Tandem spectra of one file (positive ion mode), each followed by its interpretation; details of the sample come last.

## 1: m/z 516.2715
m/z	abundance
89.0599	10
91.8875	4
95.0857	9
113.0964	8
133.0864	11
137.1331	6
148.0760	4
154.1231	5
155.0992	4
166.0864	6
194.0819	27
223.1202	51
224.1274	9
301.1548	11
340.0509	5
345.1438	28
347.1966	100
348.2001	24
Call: Low-mass fragments fit 166.0864 C9H12NO2+, 137.1331 C10H17+, 133.0864 C6H13O3+, 113.0964 C7H13O+, 95.0857 C7H11+, 89.0599 C4H9O2+. Formula: undetermined. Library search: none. Observed at 3.5 min.

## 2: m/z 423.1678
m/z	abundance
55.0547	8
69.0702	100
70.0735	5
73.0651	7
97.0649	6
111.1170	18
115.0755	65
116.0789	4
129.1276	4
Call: Low-mass fragments fit 115.0755 C6H11O2+, 111.1170 C8H15+, 97.0649 C6H9O+, 73.0651 C4H9O+, 69.0702 C5H9+, 55.0547 C4H7+. Ranked ion formulas (unconfirmed): C25H24N2NaO3+ (score 0.15, explains 87%); C18H31O9S+ (score 0.15, explains 82%). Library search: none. Observed at 3.4 min.

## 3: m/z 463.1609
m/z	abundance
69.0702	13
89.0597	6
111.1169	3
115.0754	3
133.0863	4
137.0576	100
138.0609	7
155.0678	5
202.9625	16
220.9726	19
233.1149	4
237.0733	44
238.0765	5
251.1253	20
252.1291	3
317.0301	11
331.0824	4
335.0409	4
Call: Low-mass fragments fit 89.0597 C4H9O2+, 69.0702 C5H9+. Formula: undetermined. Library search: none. Observed at 3.3 min.

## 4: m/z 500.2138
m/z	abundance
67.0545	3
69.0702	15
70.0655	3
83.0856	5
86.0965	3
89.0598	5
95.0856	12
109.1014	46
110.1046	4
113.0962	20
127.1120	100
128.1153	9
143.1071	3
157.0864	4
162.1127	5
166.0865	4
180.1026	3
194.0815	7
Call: Low-mass fragments fit 127.1120 C8H15O+, 113.0962 C7H13O+, 109.1014 C8H13+, 95.0856 C7H11+, 69.0702 C5H9+. Ranked ion formulas (unconfirmed): C23H34NO11+ (score 0.23, explains 92%). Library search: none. Observed at 3.4 min.

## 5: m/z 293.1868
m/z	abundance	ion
69.0702	6	C5H9+
81.0701	7	C6H9+
83.0855	6	C6H11+
90.9768	14
93.0700	6	C7H9+
95.0856	6	C7H11+
107.0857	7	C8H11+
108.0809	24	C7H10N+
121.1014	6	C9H13+
123.0806	6	C8H11O+
133.1016	6	C10H13+
150.0915	14	C9H12NO+
168.1021	100	C9H14NO2+
169.1054	8
231.1408	8
275.1764	6	C16H23N2O2+ (loss of H2O)
275.2005	15
293.1862	6	C16H25N2O3+ (precursor)
Call: Ion formula C16H25N2O3+; adduct and structure open. A better scan would help confirm this. Confidence 0.91. Observed at 3.6 min.

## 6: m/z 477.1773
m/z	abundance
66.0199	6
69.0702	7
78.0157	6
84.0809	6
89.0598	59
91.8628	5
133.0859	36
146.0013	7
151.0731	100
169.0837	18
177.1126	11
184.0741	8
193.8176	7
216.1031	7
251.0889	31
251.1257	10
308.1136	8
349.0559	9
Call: Low-mass fragments fit 133.0859 C6H13O3+, 89.0598 C4H9O2+, 84.0809 C5H10N+, 69.0702 C5H9+. Formula: undetermined. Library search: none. Observed at 3.5 min.

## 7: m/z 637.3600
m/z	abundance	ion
70.0655	5	C4H8N+
89.0596	4
91.8879	5
271.1084	5	C15H15N2O3+
289.1534	6
299.1390	13	C17H19N2O3+
301.1541	24	C17H21N2O3+
343.1654	38	C19H23N2O4+
344.1732	38	C19H24N2O4+•
348.2082	5	C22H26N3O+
438.2036	7	C24H28N3O5+
466.2335	100	C26H32N3O5+
467.2391	52
468.2480	35
469.2497	5
515.2269	4
591.3184	12	C33H43N4O6+ (loss of C2H6O)
592.3200	7
Call: Tentative composition C35H49N4O7+. Confidence 0.69. Observed at 3.4 min.

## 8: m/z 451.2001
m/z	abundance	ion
55.0547	16	C4H7+
67.0546	7	C5H7+
69.0702	100	C5H9+
70.0736	6
81.0700	6	C6H9+
83.0856	7	C6H11+
95.0605	4
95.0855	4
97.1013	24	C7H13+
107.0856	4	C8H11+
109.1014	5	C8H13+
110.0714	29
111.1170	14	C8H15+
112.0871	3
125.0963	34	C8H13O+
143.1069	18	C8H15O2+
156.0768	17
406.3058	7
Call: Tentative composition C20H35O9S+. This ion alone may not settle the call. Confidence 0.60. Observed at 3.6 min.

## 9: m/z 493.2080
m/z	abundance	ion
69.0702	14	C5H9+
86.0965	8
109.1014	31	C8H13+
127.1120	38	C8H15O+
167.1043	45	C8H16NaO2+
184.0738	11	C9H12O4+•
185.1152	24	C8H18NaO3+
202.9625	31	C4H4NaO6S+
220.9725	61	C4H6NaO7S+
249.1098	39
250.1130	8
267.1203	100
268.1239	16
331.0827	9	C12H20NaO7S+
347.0768	34	C12H20NaO8S+
365.0885	9	C12H22NaO9S+
474.3578	19
475.3609	12
Call: Tentative composition C20H38NaO10S+. Confidence 0.74. Observed at 3.3 min.

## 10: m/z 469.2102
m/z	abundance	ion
55.0547	7	C4H7+
67.0545	5	C5H7+
69.0702	62	C5H9+
70.0735	3
83.0856	5	C6H11+
97.1012	16	C7H13+
107.0856	4
109.1013	8	C8H13+
111.1169	18	C8H15+
125.0963	27	C8H13O+
127.1120	7	C8H15O+
129.1275	3
143.1069	22	C8H15O2+
180.1022	4
305.0693	3
323.0796	4	C12H19O8S+
345.1445	100
346.1480	11
Call: Tentative composition C20H37O10S+. This ion alone may not settle the call. Confidence 0.76. Observed at 3.6 min.

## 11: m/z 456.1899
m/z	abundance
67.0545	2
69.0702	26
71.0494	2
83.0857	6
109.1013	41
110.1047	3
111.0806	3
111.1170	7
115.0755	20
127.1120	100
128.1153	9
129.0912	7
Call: Low-mass fragments fit 129.0912 C7H13O2+, 127.1120 C8H15O+, 115.0755 C6H11O2+, 111.1170 C8H15+, 109.1013 C8H13+, 83.0857 C6H11+, 69.0702 C5H9+. Ranked ion formulas (unconfirmed): C18H34NO10S+ (score 0.32, explains 90%). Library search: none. Observed at 3.4 min.

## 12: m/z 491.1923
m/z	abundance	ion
55.0547	3
69.0702	12	C5H9+
97.1013	3
125.0964	3
165.0888	39	C8H14NaO2+
166.0920	3
183.0996	7	C8H16NaO3+
202.9623	8	C4H4NaO6S+
220.9726	4	C4H6NaO7S+
237.1094	8	C11H18NaO4+
265.1046	100
266.1080	14
281.0993	4	C12H18NaO6+
345.0614	22	C12H18NaO8S+
346.0647	4
363.0717	5	C12H20NaO9S+
367.1261	5
393.2249	5	C20H34NaO6+ (loss of H2O4S)
Call: Tentative composition C20H36NaO10S+. Confidence 0.77. Observed at 3.6 min.

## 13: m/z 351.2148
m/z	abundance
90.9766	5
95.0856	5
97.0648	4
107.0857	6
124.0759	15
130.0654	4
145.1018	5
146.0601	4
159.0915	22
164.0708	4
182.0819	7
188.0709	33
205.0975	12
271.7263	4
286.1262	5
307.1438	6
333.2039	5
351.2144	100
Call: Tentative composition C18H32NaO5+. This ion alone may not settle the call. Observed at 3.5 min.

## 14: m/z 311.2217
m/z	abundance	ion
81.0700	29	C6H9+
92.0495	15
93.0699	18	C7H9+
95.0856	20	C7H11+
105.0699	15	C8H9+
107.0855	23	C8H11+
108.0446	43
109.1014	19	C8H13+
119.0858	16	C9H11+
121.1013	16	C9H13+
125.0964	12	C8H13O+
133.1015	25	C10H13+
145.1014	18	C11H13+
147.1170	16	C11H15+
156.0115	79
156.0768	100
245.1031	13
275.2006	47	C18H27O2+ (loss of 2 H2O)
Call: Ion formula C18H31O4+; adduct and structure open. Confidence 0.98. Observed at 3.5 min.

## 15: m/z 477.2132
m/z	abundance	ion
69.0702	29	C5H9+
86.0964	3
89.0597	5	C4H9O2+
104.1070	6
111.1170	4	C8H15+
151.1095	9	C8H16NaO+
169.1199	10	C8H18NaO2+
202.9625	60	C4H4NaO6S+
220.9726	100	C4H6NaO7S+
221.9762	4
249.1098	8
250.1132	6
251.1254	28	C12H20NaO4+
313.0715	5
331.0822	37	C12H20NaO7S+
332.0853	6
349.0930	6	C12H22NaO8S+
441.1918	7
Call: C20H38NaO9S+; most likely C20H38O9S as [M+Na]+. No structure assigned. Class: Fatty Acyls. Confidence 0.85. Observed at 3.6 min.

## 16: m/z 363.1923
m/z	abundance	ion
81.0701	4	C6H9+
90.9767	6
94.0652	6	C6H8N+
95.0855	4	C7H11+
121.1015	3
136.0762	3
148.0759	7	C9H10NO+
150.0551	14	C8H8NO2+
156.1020	4	C8H14NO2+
164.0706	11	C9H10NO2+
166.0865	17	C9H12NO2+
192.0660	12	C10H10NO3+
231.1492	3
233.1319	4	C18H17+
238.1074	100	C12H16NO4+
239.1106	12
273.1599	5	C16H21N2O2+ (loss of C3H6O3)
291.1957	5	C18H27O3+ (loss of CN2O2)
Call: Tentative composition C19H27N2O5+. Confidence 0.51. Observed at 3.5 min.

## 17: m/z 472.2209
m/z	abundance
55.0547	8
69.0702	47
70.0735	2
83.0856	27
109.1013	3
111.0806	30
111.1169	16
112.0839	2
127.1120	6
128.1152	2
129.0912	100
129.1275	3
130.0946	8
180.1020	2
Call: Low-mass fragments fit 129.0912 C7H13O2+, 127.1120 C8H15O+, 111.1169 C8H15+, 111.0806 C7H11O+, 83.0856 C6H11+, 69.0702 C5H9+, 55.0547 C4H7+. Ranked ion formulas (unconfirmed): C19H38NO10S+ (score 0.22, explains 81%). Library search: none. Observed at 3.5 min.

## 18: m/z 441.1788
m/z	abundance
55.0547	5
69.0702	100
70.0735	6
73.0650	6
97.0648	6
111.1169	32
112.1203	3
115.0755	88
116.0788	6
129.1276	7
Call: Low-mass fragments fit 129.1276 C8H17O+, 115.0755 C6H11O2+, 111.1169 C8H15+, 97.0648 C6H9O+, 73.0650 C4H9O+, 69.0702 C5H9+, 55.0547 C4H7+. Ranked ion formulas (unconfirmed): C21H30ClN2O6+ (score 0.16, explains 84%). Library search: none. Observed at 3.3 min.

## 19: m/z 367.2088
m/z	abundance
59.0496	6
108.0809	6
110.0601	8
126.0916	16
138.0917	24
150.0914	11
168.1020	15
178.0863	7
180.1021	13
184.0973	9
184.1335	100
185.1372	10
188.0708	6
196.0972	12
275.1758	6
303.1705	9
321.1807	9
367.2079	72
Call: Ion formula C18H32NaO6+; adduct and structure open. This ion alone may not settle the call. Some main peaks are unassigned, so the spectrum may be mixed. Observed at 3.3 min.

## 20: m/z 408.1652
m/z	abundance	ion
271.0967	5	C16H15O4+
281.0808	10	C17H13O4+
282.0833	2
283.0964	3
313.1070	49	C18H17O5+ (loss of C2H9NO3)
314.1104	10
355.1176	100	C20H19O6+ (loss of 2 H2O + NH3)
356.1209	28
373.1288	12	C20H21O7+ (loss of H2O + NH3)
374.1318	5
Call: [M+NH4]+ of C20H22O8; best candidate, uncertain: COc1cc(CCC(=O)O)cc(-c2cc(CCC(=O)O)cc(OC)c2O)c1O. Class: Phenylpropanoic acids. Confidence 0.64. Observed at 3.3 min.
Candidates for C20H22O8 [M+NH4]+, with the chance of each: COc1cc(CCC(=O)O)cc(-c2cc(CCC(=O)O)cc(OC)c2O)c1O (64%); other (36%)

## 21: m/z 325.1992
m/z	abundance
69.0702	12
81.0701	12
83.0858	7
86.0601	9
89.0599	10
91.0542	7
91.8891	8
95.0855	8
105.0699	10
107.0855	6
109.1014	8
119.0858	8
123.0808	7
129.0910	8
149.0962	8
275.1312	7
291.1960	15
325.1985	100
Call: Low-mass fragments fit 149.0962 C10H13O+, 129.0910 C7H13O2+, 123.0808 C8H11O+, 119.0858 C9H11+, 109.1014 C8H13+, 107.0855 C8H11+, 105.0699 C8H9+, 95.0855 C7H11+, 91.0542 C7H7+, 89.0599 C4H9O2+, 86.0601 C4H8NO+, 83.0858 C6H11+, 81.0701 C6H9+, 69.0702 C5H9+. Formula: undetermined. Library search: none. Observed at 3.5 min.

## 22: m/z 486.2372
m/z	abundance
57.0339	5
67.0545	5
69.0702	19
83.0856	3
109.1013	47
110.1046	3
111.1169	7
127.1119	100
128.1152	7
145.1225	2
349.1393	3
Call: Low-mass fragments fit 127.1119 C8H15O+, 111.1169 C8H15+, 109.1013 C8H13+, 69.0702 C5H9+, 67.0545 C5H7+. Formula: undetermined. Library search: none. Observed at 3.2 min.

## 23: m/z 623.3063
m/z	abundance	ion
70.0654	15	C4H8N+
86.0965	14	C5H12N+
91.8899	11
122.0603	14	C7H8NO+
124.0758	12	C7H10NO+
148.0758	34	C9H10NO+
152.0707	13	C8H10NO2+
164.0706	76	C9H10NO2+
166.0864	92	C9H12NO2+
182.0815	61	C9H12NO3+
184.0971	24	C9H14NO3+
194.0817	26	C10H12NO3+
273.1599	44	C16H21N2O2+
301.1548	100	C17H21N2O3+
302.1595	11
305.1499	22	C16H21N2O4+
306.1535	11
319.1649	45	C17H23N2O4+
Call: Tentative composition C33H43N4O8+. This ion alone may not settle the call. Confidence 0.53. Observed at 3.5 min.

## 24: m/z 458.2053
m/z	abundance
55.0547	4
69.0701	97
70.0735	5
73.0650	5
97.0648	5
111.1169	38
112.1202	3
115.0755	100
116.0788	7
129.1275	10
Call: Low-mass fragments fit 129.1275 C8H17O+, 115.0755 C6H11O2+, 111.1169 C8H15+, 97.0648 C6H9O+, 73.0650 C4H9O+, 69.0701 C5H9+. Ranked ion formulas (unconfirmed): C18H36NO10S+ (score 0.17, explains 82%). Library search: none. Observed at 3.3 min.

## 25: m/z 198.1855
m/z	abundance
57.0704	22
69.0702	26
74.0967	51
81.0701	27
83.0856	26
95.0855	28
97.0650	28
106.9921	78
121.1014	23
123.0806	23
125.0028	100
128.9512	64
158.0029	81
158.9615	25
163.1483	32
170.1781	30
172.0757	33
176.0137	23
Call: Ion formula C12H24NO+; adduct and structure open. A better scan would help confirm this. Some main peaks are unassigned, so the spectrum may be mixed. Observed at 3.6 min.

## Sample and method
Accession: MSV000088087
